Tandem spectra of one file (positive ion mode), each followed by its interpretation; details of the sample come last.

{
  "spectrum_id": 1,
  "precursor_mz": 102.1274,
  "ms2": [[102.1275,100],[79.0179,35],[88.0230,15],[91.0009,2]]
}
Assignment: Composition C6H16N+; not identified further. Elutes at 9.7 min.

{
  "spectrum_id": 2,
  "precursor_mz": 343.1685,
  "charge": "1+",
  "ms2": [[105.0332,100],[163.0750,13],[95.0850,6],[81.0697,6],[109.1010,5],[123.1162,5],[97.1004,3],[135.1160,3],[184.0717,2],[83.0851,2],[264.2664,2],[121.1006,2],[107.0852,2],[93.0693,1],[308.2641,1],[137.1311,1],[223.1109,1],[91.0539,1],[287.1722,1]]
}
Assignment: Tentative formulas, best first: C24H23O2+ (84% of fragment height). Under C24H23O2+: fragments: 163.0750 C10H11O2+, 123.1162 C9H15+, 109.1010 C8H13+, 105.0332 C7H5O+, 95.0850 C7H11+, 81.0697 C6H9+. Elutes at 5.5 min.

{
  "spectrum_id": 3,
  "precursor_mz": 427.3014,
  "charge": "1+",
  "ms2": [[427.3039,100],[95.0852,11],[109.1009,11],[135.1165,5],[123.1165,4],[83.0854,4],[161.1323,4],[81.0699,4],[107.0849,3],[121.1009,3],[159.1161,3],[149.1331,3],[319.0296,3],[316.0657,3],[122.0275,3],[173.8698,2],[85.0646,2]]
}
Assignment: Tentative composition C22H44NaO6+. This ion alone may not settle the call. Elutes at 5.9 min.
Fragment ions: m/z 81.0699 C6H9+ | m/z 83.0854 C6H11+ | m/z 85.0646 C5H9O+ | m/z 95.0852 C7H11+ | m/z 107.0849 C8H11+ | m/z 109.1009 C8H13+ | m/z 121.1009 C9H13+ | m/z 123.1165 C9H15+ | m/z 135.1165 C10H15+ | m/z 159.1161 C12H15+ | m/z 161.1323 C12H17+ | m/z 427.3039 C22H44NaO6+ precursor

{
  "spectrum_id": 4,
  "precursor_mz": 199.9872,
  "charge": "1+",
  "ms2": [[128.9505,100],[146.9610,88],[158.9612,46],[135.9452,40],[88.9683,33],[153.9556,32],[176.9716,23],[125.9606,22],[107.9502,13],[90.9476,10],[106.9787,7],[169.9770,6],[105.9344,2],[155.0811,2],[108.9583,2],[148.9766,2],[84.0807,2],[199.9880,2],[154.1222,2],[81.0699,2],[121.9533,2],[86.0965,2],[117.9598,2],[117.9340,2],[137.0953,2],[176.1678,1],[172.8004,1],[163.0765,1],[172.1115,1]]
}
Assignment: Reads as inorganic or metal-containing ion. Elutes at 3.7 min.

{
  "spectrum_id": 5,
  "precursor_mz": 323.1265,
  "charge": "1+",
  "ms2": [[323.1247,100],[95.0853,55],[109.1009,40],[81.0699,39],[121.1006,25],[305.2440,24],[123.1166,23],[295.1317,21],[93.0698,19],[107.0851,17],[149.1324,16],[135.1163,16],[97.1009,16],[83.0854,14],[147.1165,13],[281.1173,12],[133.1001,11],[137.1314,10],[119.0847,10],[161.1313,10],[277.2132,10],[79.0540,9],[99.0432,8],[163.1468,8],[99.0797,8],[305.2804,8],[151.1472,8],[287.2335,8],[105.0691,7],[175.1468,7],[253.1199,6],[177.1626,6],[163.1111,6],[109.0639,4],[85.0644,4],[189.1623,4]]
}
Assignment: Losses from the precursor: CO to 295.1317, C2H2O to 281.1173. Tentative formulas, best first: C20H19O4+ (91% of fragment height). If right, neutral C20H18O4, [M+H]+. Under C20H19O4+: peaks explained: 295.1317 C19H19O3+, 281.1173 C18H17O3+, 133.1001 C10H13+, 121.1006 C9H13+, 119.0847 C9H11+, 109.1009 C8H13+, 109.0639 C7H9O+, 107.0851 C8H11+, 105.0691 C8H9+, 99.0797 C6H11O+, 99.0432 C5H7O2+, 95.0853 C7H11+, 93.0698 C7H9+, 85.0644 C5H9O+, 83.0854 C6H11+, 81.0699 C6H9+, 79.0540 C6H7+. Elutes at 5.6 min.

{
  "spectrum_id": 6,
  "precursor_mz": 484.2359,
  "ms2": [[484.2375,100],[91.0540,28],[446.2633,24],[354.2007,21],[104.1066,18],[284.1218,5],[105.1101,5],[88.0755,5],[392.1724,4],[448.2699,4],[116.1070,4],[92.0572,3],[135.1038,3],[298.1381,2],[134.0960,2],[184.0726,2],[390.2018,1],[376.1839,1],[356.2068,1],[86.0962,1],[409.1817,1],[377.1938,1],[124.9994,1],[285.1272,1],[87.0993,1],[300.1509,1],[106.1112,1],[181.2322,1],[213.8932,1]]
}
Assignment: Fragments with one fitting formula: 134.0960 C9H12N+, 116.1070 C6H14NO+, 104.1066 C5H14NO+, 91.0540 C7H7+, 88.0755 C4H10NO+. Elutes at 5.2 min.

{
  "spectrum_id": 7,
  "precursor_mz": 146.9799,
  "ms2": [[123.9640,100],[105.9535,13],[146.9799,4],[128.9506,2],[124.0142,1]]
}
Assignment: Reads as inorganic or metal-containing ion. Elutes at 1.3 min.

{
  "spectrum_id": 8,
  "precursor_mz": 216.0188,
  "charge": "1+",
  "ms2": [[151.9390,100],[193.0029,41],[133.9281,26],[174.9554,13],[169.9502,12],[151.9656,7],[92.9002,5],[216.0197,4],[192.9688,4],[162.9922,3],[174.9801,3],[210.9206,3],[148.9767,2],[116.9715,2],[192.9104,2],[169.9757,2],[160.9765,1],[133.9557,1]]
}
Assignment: Reads as inorganic or metal-containing ion. A better scan would help confirm this. Elutes at 9.8 min.

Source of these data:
Organism: Homo sapiens
Mass spectrometer: Q Exactive
Study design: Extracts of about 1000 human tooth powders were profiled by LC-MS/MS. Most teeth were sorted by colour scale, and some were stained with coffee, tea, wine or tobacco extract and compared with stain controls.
Sample metadata: extract: methanol-water (1:1); clinical group: no disease reported; method: C18 reverse phase, ESI positive, Q Exactive; material: tooth powder
Title: phase2 1000 teeth
Repository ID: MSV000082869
